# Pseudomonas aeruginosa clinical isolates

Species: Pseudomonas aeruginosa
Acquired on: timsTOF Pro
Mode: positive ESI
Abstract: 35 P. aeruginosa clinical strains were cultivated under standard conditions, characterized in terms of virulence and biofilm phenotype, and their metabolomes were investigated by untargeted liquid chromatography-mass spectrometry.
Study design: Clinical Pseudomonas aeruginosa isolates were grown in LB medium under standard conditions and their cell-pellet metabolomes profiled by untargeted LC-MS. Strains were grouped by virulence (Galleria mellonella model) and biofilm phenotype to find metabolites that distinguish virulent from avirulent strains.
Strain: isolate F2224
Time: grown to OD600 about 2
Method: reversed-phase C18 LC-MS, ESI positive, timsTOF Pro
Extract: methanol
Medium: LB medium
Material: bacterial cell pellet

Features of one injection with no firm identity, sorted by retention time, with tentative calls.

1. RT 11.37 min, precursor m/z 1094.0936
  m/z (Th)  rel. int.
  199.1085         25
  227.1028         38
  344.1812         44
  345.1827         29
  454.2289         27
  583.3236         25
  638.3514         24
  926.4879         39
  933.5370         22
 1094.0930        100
Unknown.

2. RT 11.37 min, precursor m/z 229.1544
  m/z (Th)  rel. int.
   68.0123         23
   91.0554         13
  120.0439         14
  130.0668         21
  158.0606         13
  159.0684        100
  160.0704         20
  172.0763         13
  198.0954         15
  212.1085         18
Unknown.

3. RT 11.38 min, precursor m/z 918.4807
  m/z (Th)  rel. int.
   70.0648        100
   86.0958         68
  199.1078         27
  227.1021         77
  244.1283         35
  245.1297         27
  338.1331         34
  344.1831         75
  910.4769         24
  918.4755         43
Small ions: 86.0958 C5H12N+, 70.0648 C4H8N+.

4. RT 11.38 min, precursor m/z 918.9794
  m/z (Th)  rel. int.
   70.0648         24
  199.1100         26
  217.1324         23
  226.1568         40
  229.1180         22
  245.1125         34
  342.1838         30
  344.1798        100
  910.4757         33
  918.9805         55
Small ions: 70.0648 C4H8N+.

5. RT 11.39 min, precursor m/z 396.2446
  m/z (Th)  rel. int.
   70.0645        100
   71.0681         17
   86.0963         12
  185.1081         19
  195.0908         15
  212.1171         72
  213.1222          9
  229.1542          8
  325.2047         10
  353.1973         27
Small ions: 86.0963 C5H12N+, 70.0645 C4H8N+.

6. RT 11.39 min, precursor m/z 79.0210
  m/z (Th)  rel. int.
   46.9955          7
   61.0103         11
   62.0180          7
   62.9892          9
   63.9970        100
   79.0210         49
Likely Dimethyl sulfoxide, C[S+](C)[O-] (C2H6OS, [M+H]+). Estimated probability 0.78.
Assigned peaks: 79.0210 precursor | 62.9892 CH3OS+ (loss of CH4) | 61.0103 C2H5S+ (loss of H2O) | 46.9955 CH3S+ (loss of CH4O)
Structure candidates for C2H6OS [M+H]+, most likely first: Dimethyl sulfoxide, C[S+](C)[O-] 0.78 | other 0.22

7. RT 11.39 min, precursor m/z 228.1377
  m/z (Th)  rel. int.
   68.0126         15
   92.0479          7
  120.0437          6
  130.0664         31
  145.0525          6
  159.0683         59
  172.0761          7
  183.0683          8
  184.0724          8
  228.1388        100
Ion formula C15H18NO+; adduct and structure open. A better scan would help confirm this. Estimated probability 0.96.
Assigned peaks: 228.1388 precursor | 172.0761 C11H10NO+ (loss of C4H8) | 159.0683 C10H9NO+• | 145.0525 C9H7NO+• | 120.0437 C7H6NO+ (loss of C8H12) | 68.0126 C3H2NO+ (loss of C12H16)
Structure candidates for C15H17NO [M+H]+, most likely first: 2-[(E)-3-methylpent-2-enyl]-1H-quinolin-4-one, CCC(C)=CCc1cc(=O)c2ccccc2[nH]1 0.13 | other 0.87

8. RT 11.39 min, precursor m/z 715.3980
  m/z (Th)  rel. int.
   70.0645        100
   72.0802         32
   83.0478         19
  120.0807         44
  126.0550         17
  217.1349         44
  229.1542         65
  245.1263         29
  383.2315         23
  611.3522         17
Small ions: 120.0807 C8H10N+, 72.0802 C4H10N+, 70.0645 C4H8N+.

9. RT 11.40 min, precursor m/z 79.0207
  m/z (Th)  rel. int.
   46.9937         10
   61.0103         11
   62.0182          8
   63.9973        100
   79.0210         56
Likely Dimethyl sulfoxide, C[S+](C)[O-] (C2H6OS, [M+H]+). Estimated probability 0.78.
Assigned peaks: 79.0210 precursor | 61.0103 C2H5S+ (loss of H2O)
Structure candidates for C2H6OS [M+H]+, most likely first: Dimethyl sulfoxide, C[S+](C)[O-] 0.78 | other 0.22

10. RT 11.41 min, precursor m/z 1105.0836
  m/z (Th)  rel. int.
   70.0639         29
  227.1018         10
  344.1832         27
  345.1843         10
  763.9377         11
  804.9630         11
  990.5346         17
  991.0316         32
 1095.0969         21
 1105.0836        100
Unassigned.

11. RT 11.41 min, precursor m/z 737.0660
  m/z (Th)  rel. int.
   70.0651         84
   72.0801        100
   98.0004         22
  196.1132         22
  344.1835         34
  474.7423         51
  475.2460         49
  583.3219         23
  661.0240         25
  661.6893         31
Small ions: 72.0801 C4H10N+, 70.0651 C4H8N+.

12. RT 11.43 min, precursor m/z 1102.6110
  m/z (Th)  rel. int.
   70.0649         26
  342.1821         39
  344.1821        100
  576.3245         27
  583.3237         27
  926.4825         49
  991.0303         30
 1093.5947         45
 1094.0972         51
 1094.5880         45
Small ions: 70.0649 C4H8N+.

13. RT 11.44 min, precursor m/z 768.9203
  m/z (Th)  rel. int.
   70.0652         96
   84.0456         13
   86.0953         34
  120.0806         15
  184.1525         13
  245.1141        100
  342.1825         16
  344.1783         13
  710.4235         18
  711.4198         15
Small ions: 120.0806 C8H10N+, 70.0652 C4H8N+.

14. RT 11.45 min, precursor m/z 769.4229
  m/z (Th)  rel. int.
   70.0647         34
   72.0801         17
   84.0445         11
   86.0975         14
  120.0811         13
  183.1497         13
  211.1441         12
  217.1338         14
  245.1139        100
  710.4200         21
Small ions: 120.0811 C8H10N+, 84.0445 C4H6NO+, 72.0801 C4H10N+, 70.0647 C4H8N+.

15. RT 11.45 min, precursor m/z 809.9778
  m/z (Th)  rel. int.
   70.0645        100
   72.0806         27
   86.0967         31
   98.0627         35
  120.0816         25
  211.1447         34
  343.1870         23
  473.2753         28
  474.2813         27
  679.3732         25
Small ions: 120.0816 C8H10N+, 86.0967 C5H12N+, 72.0806 C4H10N+, 70.0645 C4H8N+.

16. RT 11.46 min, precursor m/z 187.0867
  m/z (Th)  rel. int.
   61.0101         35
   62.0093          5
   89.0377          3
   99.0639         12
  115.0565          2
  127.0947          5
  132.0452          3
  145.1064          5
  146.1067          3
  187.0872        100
Ion formula probably C11H11N2O+.

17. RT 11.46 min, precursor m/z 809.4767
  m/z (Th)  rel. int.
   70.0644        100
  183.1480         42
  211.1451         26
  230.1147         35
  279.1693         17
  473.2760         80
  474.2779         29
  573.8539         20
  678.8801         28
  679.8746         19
Not annotated.

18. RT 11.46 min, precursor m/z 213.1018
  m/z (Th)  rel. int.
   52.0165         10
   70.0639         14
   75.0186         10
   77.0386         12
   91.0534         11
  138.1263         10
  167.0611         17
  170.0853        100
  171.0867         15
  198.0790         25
Likely formula C13H12N2O ([M+H]+, ion C13H13N2O+).

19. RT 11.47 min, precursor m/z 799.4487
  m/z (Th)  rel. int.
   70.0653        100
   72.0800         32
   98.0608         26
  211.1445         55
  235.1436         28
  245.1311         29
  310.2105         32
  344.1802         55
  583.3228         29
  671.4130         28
Small ions: 98.0608 C5H8NO+, 70.0653 C4H8N+.

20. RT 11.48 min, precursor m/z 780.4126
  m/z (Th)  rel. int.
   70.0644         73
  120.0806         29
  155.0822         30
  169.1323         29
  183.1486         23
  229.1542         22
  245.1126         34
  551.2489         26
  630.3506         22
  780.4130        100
Small ions: 120.0806 C8H10N+, 70.0644 C4H8N+.

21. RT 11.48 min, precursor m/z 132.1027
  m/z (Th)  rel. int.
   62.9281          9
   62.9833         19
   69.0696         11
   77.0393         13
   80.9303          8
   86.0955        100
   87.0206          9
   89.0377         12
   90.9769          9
Small ions: 69.0696 C5H9+.

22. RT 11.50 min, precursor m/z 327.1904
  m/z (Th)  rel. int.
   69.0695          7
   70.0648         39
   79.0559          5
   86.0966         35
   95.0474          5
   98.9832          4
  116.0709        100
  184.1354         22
Likely formula C16H26N2O5 ([M+H]+, ion C16H27N2O5+). Class: Carboxylic acids and derivatives. A better scan would help confirm this. Estimated probability 0.88.
Assigned peaks: 116.0709 C5H10NO2+ | 86.0966 C5H12N+ | 70.0648 C4H8N+ | 69.0695 C5H9+

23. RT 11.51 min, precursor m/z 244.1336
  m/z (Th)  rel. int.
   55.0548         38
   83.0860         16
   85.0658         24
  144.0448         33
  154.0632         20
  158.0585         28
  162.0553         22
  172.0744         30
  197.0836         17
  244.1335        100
Ion formula C15H18NO2+; adduct and structure open.

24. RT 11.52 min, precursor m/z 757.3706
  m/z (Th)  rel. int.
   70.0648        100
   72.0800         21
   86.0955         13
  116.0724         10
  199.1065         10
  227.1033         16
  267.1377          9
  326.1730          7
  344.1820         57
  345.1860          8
Small ions: 70.0648 C4H8N+.

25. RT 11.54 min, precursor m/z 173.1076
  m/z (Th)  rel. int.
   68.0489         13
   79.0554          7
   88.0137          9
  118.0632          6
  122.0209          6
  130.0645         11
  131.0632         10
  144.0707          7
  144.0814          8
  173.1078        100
Ion formula probably C11H13N2+.

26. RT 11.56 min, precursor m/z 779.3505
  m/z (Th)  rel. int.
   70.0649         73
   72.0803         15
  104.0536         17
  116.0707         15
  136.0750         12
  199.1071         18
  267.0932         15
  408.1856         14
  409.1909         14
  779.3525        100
Small ions: 116.0707 C5H10NO2+, 72.0803 C4H10N+, 70.0649 C4H8N+.

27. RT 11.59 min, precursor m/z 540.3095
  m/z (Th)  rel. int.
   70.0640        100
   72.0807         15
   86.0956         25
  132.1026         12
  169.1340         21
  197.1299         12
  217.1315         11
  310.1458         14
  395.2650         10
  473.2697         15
Small ions: 169.1340 C9H17N2O+, 132.1026 C6H14NO2+, 72.0807 C4H10N+.

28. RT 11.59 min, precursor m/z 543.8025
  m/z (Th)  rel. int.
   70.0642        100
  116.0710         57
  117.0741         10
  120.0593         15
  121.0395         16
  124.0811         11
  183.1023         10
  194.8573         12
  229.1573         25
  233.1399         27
Small ions: 116.0710 C5H10NO2+.

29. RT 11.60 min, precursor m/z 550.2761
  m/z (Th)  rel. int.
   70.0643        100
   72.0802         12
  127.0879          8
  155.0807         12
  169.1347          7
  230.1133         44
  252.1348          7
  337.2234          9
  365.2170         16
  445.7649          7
Small ions: 169.1347 C9H17N2O+, 72.0802 C4H10N+.

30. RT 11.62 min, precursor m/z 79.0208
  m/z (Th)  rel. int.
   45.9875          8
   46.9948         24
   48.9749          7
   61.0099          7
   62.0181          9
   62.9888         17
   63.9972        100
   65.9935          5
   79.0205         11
Likely Dimethyl sulfoxide, C[S+](C)[O-] (C2H6OS, [M+H]+). Estimated probability 0.77.
Assigned peaks: 79.0205 precursor | 61.0099 C2H5S+ (loss of H2O) | 48.9749 HOS+ (loss of C2H6) | 46.9948 CH3S+ (loss of CH4O)
Structure candidates for C2H6OS [M+H]+, most likely first: Dimethyl sulfoxide, C[S+](C)[O-] 0.77 | other 0.23
